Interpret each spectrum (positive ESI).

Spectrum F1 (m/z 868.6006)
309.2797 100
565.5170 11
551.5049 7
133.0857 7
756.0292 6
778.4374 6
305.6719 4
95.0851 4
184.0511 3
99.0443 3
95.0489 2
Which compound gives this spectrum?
Likely formula C44H82O15 ([M+NH4]+, ion C44H86NO15+). (p = 0.70). Retention 691 s.
Candidates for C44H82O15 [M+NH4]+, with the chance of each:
CCCCCCCCC=CCCCCCCCC(=O)OCCOCCOCCOCCOCCOCCOCCOCCOCCOCCOC(=O)CCCCC(=O)O (in silico): 0.17
something else: 0.83
Peak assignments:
m/z 133.0857 C6H13O3+
m/z 309.2797 C20H37O2+
m/z 551.5049 C35H67O4+
m/z 565.5170 C36H69O4+

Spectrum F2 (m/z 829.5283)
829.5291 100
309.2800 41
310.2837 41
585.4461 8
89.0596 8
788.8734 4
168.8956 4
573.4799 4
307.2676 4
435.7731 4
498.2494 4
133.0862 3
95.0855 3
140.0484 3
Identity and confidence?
By mass alone: 133.0862 C6H13O3+, 95.0855 C7H11+, 89.0596 C4H9O2+. Commonly read as 89.0596 (polyethylene glycol unit), though other structures fit. Formula: undetermined. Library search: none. Retention 692 s.

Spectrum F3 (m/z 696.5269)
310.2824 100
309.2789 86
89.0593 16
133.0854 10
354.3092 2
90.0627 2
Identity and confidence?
Composition C36H74NO11+; not identified further. (p = 1.00). Retention 697 s.
Peak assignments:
m/z 89.0593 C4H9O2+
m/z 133.0854 C6H13O3+
m/z 309.2789 C20H37O2+

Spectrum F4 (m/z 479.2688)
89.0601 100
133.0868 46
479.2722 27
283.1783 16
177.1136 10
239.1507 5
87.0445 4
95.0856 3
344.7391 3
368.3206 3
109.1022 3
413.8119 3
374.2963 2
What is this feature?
Ion formula probably C28H41NaO3P+. Another ion of the same compound would help confirm this. Retention 694 s.

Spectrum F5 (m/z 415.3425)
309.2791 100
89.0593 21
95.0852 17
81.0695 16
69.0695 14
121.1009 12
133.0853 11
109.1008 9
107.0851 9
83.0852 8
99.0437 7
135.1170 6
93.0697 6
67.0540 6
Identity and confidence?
Tentatively 2-[2-(2-hydroxyethoxy)ethoxy]ethyl (Z)-octadec-9-enoate, CCCCCCCCC=CCCCCCCCC(=O)OCCOCCOCCO or a related isomer (C24H46O5, [M+H]+). (p = 0.55). Retention 701 s.
Candidates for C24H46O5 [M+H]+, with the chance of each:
2-[2-(2-hydroxyethoxy)ethoxy]ethyl (Z)-octadec-9-enoate, CCCCCCCCC=CCCCCCCCC(=O)OCCOCCOCCO: 0.55
something else: 0.45
Peak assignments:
m/z 67.0540 C5H7+
m/z 69.0695 C5H9+
m/z 81.0695 C6H9+
m/z 83.0852 C6H11+
m/z 93.0697 C7H9+
m/z 95.0852 C7H11+
m/z 99.0437 C5H7O2+
m/z 107.0851 C8H11+
m/z 109.1008 C8H13+
m/z 121.1009 C9H13+
m/z 135.1170 C10H15+
m/z 309.2791 C20H37O2+ loss of C4H10O3

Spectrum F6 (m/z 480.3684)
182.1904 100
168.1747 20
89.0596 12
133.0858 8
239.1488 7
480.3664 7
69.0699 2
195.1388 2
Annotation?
Candidate ion formulas, none certain: C28H50NO5+ (85% of fragment height). Under C28H50NO5+: fragments: 182.1904 C12H24N+, 168.1747 C11H22N+. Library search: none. Retention 703 s.

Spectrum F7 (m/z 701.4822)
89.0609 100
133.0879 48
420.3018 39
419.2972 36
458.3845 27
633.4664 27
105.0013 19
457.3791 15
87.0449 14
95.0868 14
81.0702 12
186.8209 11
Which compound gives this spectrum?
Composition C36H70NaO11+; not identified further. Another ion of the same compound would help confirm this. Retention 698 s.

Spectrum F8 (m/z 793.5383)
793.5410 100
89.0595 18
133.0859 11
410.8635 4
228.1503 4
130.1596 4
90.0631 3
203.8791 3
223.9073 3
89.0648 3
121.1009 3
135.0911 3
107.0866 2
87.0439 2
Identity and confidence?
By mass alone: 135.0911 C8H11N2+, 133.0859 C6H13O3+, 130.1596 C8H20N+, 121.1009 C9H13+, 89.0595 C4H9O2+, 87.0439 C4H7O2+. Commonly read as 133.0859 (polyethylene glycol unit), 89.0595 (polyethylene glycol unit), though other structures fit. Formula: undetermined. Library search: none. Retention 711 s.

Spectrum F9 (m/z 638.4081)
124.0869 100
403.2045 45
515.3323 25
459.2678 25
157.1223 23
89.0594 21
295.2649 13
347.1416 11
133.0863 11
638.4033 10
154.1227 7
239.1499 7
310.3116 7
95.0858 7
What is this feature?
By mass alone: 157.1223 C9H17O2+, 154.1227 C9H16NO+, 133.0863 C6H13O3+, 124.0869 C6H10N3+, 95.0858 C7H11+, 89.0594 C4H9O2+. Commonly read as 89.0594 (polyethylene glycol unit), though other structures fit. Formula: undetermined. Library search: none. Retention 703 s.

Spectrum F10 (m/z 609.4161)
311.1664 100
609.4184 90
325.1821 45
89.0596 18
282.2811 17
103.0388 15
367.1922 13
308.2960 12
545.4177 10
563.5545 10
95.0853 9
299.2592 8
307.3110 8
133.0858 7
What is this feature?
By mass alone: 133.0858 C6H13O3+, 103.0388 C4H7O3+, 95.0853 C7H11+, 89.0596 C4H9O2+. Commonly read as 89.0596 (polyethylene glycol unit), though other structures fit. Formula: undetermined. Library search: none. Retention 716 s.

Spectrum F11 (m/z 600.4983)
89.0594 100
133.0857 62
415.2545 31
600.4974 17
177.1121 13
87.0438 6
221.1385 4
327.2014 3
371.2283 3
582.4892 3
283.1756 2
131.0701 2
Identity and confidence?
A weak lead: Cer 36:3;O3, C36H67NO4, [M+Na]+. (p = 0.54). Retention 716 s.
Peak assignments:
m/z 87.0438 C4H7O2+
m/z 600.4974 precursor

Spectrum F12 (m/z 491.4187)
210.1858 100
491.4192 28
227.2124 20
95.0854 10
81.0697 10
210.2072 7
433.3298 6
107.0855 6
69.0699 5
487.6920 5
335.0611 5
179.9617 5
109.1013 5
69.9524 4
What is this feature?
By mass alone: 107.0855 C8H11+, 95.0854 C7H11+, 81.0697 C6H9+, 69.0699 C5H9+. Formula: undetermined. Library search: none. Retention 710 s.

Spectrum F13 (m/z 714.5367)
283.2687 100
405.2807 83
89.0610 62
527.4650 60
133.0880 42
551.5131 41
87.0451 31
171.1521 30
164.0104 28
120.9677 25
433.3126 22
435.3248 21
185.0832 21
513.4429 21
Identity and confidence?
Ion formula probably C36H76NO12+. Another ion of the same compound would help confirm this. Retention 696 s.

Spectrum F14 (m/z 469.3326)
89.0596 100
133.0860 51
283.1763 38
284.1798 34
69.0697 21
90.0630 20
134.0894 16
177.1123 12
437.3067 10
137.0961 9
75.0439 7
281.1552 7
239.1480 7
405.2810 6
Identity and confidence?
By mass alone: 137.0961 C9H13O+, 133.0860 C6H13O3+, 89.0596 C4H9O2+, 75.0439 C3H7O2+, 69.0697 C5H9+. Commonly read as 133.0860 (polyethylene glycol unit), 89.0596 (polyethylene glycol unit), though other structures fit. Formula: undetermined. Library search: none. Retention 695 s.

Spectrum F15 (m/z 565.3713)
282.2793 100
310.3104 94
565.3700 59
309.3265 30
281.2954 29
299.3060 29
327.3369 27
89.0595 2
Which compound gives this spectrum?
Candidate ion formulas, none certain: C27H53N2O10+ (100% of fragment height). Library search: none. Retention 694 s.

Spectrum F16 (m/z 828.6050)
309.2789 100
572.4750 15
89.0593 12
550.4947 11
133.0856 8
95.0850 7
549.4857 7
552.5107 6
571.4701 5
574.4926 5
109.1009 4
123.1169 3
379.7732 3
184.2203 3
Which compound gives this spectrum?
Ion formula probably C42H86NO14+. (p = 0.64). Retention 696 s.
Candidates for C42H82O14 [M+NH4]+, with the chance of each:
CCCCCCCCC=CCCCCCCCC(=O)C(O)COCCOCCOCCOCCOCCOCCOCCOCCOCCOCCOCCO: 0.12
CCCCCCCCC=CCCCCCCCC(=O)OCCOCCOCCOCCOCCOCCOCCOCCOCCOCCOCCOCCO: 0.03
something else: 0.85
Peak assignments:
m/z 89.0593 C4H9O2+
m/z 95.0850 C7H11+
m/z 109.1009 C8H13+
m/z 133.0856 C6H13O3+
m/z 309.2789 C20H37O2+

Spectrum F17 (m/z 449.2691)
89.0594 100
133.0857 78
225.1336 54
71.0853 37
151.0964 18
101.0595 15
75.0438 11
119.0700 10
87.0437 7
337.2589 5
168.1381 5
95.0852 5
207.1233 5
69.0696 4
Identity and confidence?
By mass alone: 133.0857 C6H13O3+, 119.0700 C5H11O3+, 101.0595 C5H9O2+, 89.0594 C4H9O2+, 87.0437 C4H7O2+, 75.0438 C3H7O2+, 71.0853 C5H11+. Commonly read as 133.0857 (polyethylene glycol unit), 89.0594 (polyethylene glycol unit), though other structures fit. Candidate ion formulas, none certain: C21H41N2O6S+ (100% of fragment height). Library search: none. Retention 690 s.

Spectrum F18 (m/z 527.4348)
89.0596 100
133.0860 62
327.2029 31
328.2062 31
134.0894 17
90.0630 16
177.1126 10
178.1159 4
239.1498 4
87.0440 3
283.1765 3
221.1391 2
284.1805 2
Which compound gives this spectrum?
Likely formula C27H56O8 ([M+NH4]+, ion C27H60NO8+). What was isolated is the M+1 isotope of that ion. (p = 0.88). Retention 699 s.

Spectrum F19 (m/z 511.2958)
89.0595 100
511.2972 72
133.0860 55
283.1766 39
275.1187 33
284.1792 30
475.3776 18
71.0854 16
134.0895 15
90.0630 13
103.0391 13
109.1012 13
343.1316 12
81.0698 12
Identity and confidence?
By mass alone: 133.0860 C6H13O3+, 109.1012 C8H13+, 103.0391 C4H7O3+, 89.0595 C4H9O2+, 81.0698 C6H9+, 71.0854 C5H11+. Commonly read as 133.0860 (polyethylene glycol unit), 89.0595 (polyethylene glycol unit), though other structures fit. Candidate ion formulas, none certain: C25H43N4O5S+ (86% of fragment height). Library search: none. Retention 691 s.

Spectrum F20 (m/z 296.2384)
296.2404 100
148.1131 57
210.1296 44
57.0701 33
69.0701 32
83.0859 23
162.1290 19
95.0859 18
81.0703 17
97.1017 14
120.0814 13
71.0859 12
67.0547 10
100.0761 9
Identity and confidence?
By mass alone: 120.0814 C8H10N+, 97.1017 C7H13+, 95.0859 C7H11+, 83.0859 C6H11+, 81.0703 C6H9+, 71.0859 C5H11+, 69.0701 C5H9+, 67.0547 C5H7+, 57.0701 C4H9+. Commonly read as 120.0814 (phenylalanine immonium), though other structures fit. Formula: undetermined. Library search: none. Retention 692 s.

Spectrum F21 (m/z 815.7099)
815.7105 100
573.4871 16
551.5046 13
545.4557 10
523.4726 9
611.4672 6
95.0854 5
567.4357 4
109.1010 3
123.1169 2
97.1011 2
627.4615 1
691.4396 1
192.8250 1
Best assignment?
Likely formula C50H96O6 ([M+Na]+, ion C50H96NaO6+). This scan alone may not settle the call. (p = 0.91). Retention 709 s.
Peak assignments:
m/z 95.0854 C7H11+
m/z 97.1011 C7H13+
m/z 109.1010 C8H13+
m/z 123.1169 C9H15+
m/z 523.4726 C33H63O4+
m/z 545.4557 C33H62NaO4+
m/z 551.5046 C35H67O4+
m/z 573.4871 C35H66NaO4+
m/z 815.7105 precursor

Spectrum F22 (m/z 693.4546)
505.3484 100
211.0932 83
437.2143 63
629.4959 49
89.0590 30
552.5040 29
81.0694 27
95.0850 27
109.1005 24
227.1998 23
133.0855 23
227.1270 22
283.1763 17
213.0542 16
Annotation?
Ion formula probably C37H66NaO10+. Retention 711 s.
Peak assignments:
m/z 81.0694 C6H9+
m/z 95.0850 C7H11+
m/z 109.1005 C8H13+
m/z 211.0932 C9H16NaO4+
m/z 213.0542 C13H9O3+
m/z 227.1270 C12H19O4+
m/z 227.1998 C14H27O2+
m/z 437.2143 C21H34NaO8+
m/z 505.3484 C28H50NaO6+ loss of C9H16O4

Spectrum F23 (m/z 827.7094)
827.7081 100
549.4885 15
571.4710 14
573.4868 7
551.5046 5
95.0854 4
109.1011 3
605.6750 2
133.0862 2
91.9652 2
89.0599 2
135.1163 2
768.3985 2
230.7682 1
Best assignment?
Ion formula probably C51H96NaO6+. Retention 709 s.
Peak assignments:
m/z 95.0854 C7H11+
m/z 109.1011 C8H13+
m/z 135.1163 C10H15+
m/z 549.4885 C35H65O4+
m/z 551.5046 C35H67O4+
m/z 571.4710 C35H64NaO4+
m/z 827.7081 precursor

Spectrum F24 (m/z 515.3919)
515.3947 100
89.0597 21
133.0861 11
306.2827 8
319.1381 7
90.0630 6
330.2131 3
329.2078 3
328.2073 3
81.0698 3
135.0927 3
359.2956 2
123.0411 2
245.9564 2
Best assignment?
Likely formula C27H56O7 ([M+Na]+, ion C27H56NaO7+). Another ion of the same compound would help confirm this. (p = 0.85). Retention 690 s.
Peak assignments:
m/z 81.0698 C6H9+
m/z 359.2956 C24H39O2+ loss of C3H17NaO5
m/z 515.3947 precursor

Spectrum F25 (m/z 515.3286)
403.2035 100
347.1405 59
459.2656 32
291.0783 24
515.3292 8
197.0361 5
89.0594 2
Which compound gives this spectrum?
Likely formula C31H47O4P ([M+H]+, ion C31H48O4P+). (p = 0.84). Retention 703 s.
Peak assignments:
m/z 197.0361 C9H10O3P+
m/z 291.0783 C15H16O4P+
m/z 347.1405 C19H24O4P+ loss of C12H24
m/z 403.2035 C23H32O4P+ loss of C8H16
m/z 459.2656 C27H40O4P+ loss of C4H8
m/z 515.3292 precursor

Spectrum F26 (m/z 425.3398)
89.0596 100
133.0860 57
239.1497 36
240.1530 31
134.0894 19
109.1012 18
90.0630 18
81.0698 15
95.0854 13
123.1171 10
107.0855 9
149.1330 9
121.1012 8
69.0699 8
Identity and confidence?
Ion formula probably C27H46NaO2+. Another ion of the same compound would help confirm this. Retention 710 s.

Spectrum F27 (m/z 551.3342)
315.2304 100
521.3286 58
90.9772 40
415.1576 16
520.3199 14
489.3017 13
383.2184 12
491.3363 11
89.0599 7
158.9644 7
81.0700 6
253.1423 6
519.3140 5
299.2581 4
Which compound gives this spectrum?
By mass alone: 89.0599 C4H9O2+, 81.0700 C6H9+. Formula: undetermined. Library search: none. Retention 707 s.

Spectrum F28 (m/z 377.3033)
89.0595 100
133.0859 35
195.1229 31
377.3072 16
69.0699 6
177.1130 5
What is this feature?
By mass alone: 133.0859 C6H13O3+, 89.0595 C4H9O2+, 69.0699 C5H9+. Commonly read as 133.0859 (polyethylene glycol unit), 89.0595 (polyethylene glycol unit), though other structures fit. Formula: undetermined. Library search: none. Retention 708 s.

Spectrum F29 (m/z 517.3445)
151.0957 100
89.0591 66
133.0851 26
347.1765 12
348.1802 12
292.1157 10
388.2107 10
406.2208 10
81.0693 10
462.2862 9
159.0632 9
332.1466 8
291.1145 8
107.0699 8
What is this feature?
By mass alone: 107.0699 C4H11O3+, 89.0591 C4H9O2+, 81.0693 C6H9+. Commonly read as 89.0591 (polyethylene glycol unit), though other structures fit. Formula: undetermined. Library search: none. Retention 707 s.

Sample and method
Species: Streptomyces coelicolor
Acquired on: Orbitrap ID-X
Extract: butanol
Method: Orbitrap ID-X LC-MS/MS
Project: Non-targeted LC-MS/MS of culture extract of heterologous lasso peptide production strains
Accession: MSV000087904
